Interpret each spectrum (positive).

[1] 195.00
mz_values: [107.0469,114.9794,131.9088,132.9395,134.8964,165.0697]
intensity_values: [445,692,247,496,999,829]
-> Likely inorganic or metal-containing ion. A better scan would help confirm this. (p = 0.78). Retention 0.2 min.

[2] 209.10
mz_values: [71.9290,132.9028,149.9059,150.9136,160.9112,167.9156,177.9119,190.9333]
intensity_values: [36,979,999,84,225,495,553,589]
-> Likely inorganic or metal-containing ion. (p = 0.80). Retention 0.2 min.

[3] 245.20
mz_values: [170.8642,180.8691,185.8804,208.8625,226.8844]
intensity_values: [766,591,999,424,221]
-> Likely inorganic or metal-containing ion. A better scan would help confirm this. (p = 0.78). Retention 0.2 min.

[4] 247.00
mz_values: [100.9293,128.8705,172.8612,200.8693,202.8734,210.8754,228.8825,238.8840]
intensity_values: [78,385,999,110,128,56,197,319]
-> Likely inorganic or metal-containing ion. (p = 0.80). Retention 0.2 min.

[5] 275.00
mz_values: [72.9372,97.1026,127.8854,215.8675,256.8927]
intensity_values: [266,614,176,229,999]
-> Likely inorganic or metal-containing ion. A better scan would help confirm this. (p = 0.78). Retention 0.2 min.

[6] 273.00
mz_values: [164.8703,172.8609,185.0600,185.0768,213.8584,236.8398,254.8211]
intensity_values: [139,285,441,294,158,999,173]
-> Likely inorganic or metal-containing ion. A better scan would help confirm this. (p = 0.78). Retention 0.2 min.

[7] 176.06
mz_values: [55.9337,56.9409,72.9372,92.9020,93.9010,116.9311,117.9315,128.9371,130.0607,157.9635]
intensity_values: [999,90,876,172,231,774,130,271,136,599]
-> Likely inorganic or metal-containing ion. (p = 0.80) The spectrum may be mixed. Retention 0.2 min.

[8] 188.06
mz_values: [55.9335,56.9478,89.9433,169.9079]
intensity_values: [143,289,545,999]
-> Likely inorganic or metal-containing ion. A better scan would help confirm this. (p = 0.78). Retention 0.2 min.

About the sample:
Sample origin: Mus musculus
Acquired on: ABI Sciex 5600 TripleTOF
Study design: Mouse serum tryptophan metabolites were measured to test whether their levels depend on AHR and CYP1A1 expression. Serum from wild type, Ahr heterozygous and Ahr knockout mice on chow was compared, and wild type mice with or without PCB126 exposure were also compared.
Treatment: none (chow diet)
Material: serum
Genotype: Ahr knockout (Ahr-/-)
Sample: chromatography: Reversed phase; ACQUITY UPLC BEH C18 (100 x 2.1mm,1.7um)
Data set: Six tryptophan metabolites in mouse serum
